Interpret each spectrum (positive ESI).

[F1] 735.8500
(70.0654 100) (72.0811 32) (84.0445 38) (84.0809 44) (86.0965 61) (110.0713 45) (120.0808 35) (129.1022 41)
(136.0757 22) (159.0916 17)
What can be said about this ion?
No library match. No formula scored well. Fragments with one fitting formula: 110.0713 C5H8N3+, 86.0965 C5H12N+, 70.0654 C4H8N+. tR 4.6 min.

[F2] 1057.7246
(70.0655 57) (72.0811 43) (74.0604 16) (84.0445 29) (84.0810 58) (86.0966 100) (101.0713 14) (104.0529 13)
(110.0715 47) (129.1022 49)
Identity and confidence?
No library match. No formula scored well. Fragments with one fitting formula: 86.0966 C5H12N+, 84.0810 C5H10N+, 70.0655 C4H8N+. tR 4.4 min.

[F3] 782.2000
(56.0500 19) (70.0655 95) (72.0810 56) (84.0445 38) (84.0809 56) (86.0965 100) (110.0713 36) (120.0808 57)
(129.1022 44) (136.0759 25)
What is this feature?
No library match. No formula scored well. Fragments with one fitting formula: 120.0808 C8H10N+, 86.0965 C5H12N+, 70.0655 C4H8N+. tR 5.3 min.

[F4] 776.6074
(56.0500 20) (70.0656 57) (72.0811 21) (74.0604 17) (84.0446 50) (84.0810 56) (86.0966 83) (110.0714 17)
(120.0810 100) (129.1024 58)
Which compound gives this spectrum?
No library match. No formula scored well. Fragments with one fitting formula: 129.1024 C6H13N2O+, 120.0810 C8H10N+, 86.0966 C5H12N+. tR 4.3 min.

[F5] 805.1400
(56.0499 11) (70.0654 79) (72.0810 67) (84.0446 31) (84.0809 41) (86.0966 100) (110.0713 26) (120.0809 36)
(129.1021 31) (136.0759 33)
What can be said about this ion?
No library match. No formula scored well. Fragments with one fitting formula: 86.0966 C5H12N+, 72.0810 C4H10N+, 70.0654 C4H8N+. tR 5.9 min.

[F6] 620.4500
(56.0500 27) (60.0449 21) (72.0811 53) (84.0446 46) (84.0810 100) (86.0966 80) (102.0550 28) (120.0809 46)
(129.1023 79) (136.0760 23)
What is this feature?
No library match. No formula scored well. Fragments with one fitting formula: 129.1023 C6H13N2O+, 86.0966 C5H12N+, 84.0810 C5H10N+. tR 3.9 min.

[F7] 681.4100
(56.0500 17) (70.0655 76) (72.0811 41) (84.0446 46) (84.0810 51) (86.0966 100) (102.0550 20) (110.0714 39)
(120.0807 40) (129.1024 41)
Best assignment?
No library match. No formula scored well. Fragments with one fitting formula: 86.0966 C5H12N+, 84.0810 C5H10N+, 70.0655 C4H8N+. tR 5.1 min.

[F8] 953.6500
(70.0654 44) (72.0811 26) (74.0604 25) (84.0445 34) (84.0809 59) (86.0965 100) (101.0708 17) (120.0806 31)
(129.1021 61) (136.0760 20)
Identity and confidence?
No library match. No formula scored well. Fragments with one fitting formula: 129.1021 C6H13N2O+, 86.0965 C5H12N+, 84.0809 C5H10N+. tR 6.2 min.

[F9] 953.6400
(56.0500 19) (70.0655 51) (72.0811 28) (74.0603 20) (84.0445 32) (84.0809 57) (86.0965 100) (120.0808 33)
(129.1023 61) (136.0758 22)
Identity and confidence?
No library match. No formula scored well. Fragments with one fitting formula: 129.1023 C6H13N2O+, 86.0965 C5H12N+, 84.0809 C5H10N+. tR 5.4 min.

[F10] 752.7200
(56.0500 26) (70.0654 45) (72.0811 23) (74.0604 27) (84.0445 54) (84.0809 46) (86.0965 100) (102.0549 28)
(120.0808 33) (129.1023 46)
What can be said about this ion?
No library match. No formula scored well. Fragments with one fitting formula: 86.0965 C5H12N+, 84.0809 C5H10N+, 84.0445 C4H6NO+. tR 6.0 min.

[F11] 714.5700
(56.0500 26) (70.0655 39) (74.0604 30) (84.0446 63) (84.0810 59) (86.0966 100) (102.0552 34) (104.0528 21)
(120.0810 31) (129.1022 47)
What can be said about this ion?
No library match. No formula scored well. Fragments with one fitting formula: 86.0966 C5H12N+, 84.0810 C5H10N+, 84.0446 C4H6NO+. tR 12.0 min.

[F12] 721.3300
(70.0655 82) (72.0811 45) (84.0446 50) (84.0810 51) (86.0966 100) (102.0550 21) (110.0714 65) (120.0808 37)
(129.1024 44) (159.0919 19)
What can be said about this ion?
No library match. No formula scored well. Fragments with one fitting formula: 110.0714 C5H8N3+, 86.0966 C5H12N+, 70.0655 C4H8N+. tR 4.1 min.

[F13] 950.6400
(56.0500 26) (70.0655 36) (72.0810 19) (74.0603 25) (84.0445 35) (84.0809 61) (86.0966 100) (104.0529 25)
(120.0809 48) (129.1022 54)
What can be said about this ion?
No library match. No formula scored well. Fragments with one fitting formula: 129.1022 C6H13N2O+, 86.0966 C5H12N+, 84.0809 C5H10N+. tR 4.3 min.

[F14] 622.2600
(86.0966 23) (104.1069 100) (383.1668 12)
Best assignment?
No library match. Formula candidates: C29H40N3O12+ 0.11. Fragments with one fitting formula: 104.1069 C5H14NO+, 86.0966 C5H12N+. tR 6.0 min.

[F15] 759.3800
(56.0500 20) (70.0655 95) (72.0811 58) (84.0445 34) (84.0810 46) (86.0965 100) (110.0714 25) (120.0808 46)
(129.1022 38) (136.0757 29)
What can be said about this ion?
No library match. No formula scored well. Fragments with one fitting formula: 86.0965 C5H12N+, 72.0811 C4H10N+, 70.0655 C4H8N+. tR 5.2 min.

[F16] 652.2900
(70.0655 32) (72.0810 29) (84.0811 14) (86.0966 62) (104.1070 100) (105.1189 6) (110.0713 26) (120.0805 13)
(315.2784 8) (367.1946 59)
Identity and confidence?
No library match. No formula scored well. Fragments with one fitting formula: 104.1070 C5H14NO+, 86.0966 C5H12N+, 70.0655 C4H8N+. tR 6.0 min.

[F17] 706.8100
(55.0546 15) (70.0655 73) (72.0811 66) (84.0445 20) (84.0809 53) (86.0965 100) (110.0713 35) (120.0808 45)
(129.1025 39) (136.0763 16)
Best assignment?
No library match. No formula scored well. Fragments with one fitting formula: 86.0965 C5H12N+, 72.0811 C4H10N+, 70.0655 C4H8N+. tR 5.5 min.

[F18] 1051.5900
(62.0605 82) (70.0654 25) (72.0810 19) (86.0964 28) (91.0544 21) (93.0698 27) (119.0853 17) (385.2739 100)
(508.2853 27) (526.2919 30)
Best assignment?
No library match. No formula scored well. Fragments with one fitting formula: 93.0698 C7H9+, 86.0964 C5H12N+, 62.0605 C2H8NO+. tR 6.0 min.

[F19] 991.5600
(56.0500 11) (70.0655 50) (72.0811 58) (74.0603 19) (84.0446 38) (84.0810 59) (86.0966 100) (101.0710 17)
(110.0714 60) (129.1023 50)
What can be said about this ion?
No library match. No formula scored well. Fragments with one fitting formula: 110.0714 C5H8N3+, 86.0966 C5H12N+, 84.0810 C5H10N+. tR 3.8 min.

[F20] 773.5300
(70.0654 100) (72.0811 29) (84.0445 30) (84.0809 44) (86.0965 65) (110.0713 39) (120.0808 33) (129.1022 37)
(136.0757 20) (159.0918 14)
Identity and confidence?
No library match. No formula scored well. Fragments with one fitting formula: 86.0965 C5H12N+, 84.0809 C5H10N+, 70.0654 C4H8N+. tR 4.6 min.

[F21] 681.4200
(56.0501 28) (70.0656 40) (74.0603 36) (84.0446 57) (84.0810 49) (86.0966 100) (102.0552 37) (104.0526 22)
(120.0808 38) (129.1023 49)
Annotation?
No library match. No formula scored well. Fragments with one fitting formula: 86.0966 C5H12N+, 84.0810 C5H10N+, 84.0446 C4H6NO+. tR 12.0 min.

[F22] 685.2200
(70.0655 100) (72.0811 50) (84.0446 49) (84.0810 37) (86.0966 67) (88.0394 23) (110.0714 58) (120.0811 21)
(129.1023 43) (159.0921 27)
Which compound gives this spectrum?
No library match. Formula candidates: C28H37N4O16+ 0.33. Fragments with one fitting formula: 110.0714 C5H8N3+, 86.0966 C5H12N+, 70.0655 C4H8N+. tR 4.1 min.

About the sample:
Source: Mus musculus
MS platform: Q Exactive
Preparation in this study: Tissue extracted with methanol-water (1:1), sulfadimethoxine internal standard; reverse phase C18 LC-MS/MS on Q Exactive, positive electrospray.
This injection: method: reverse phase C18, positive ESI, Q Exactive; extract: methanol-water (1:1); material: liver
Title: ABX 3D Mouse Plates 1-16
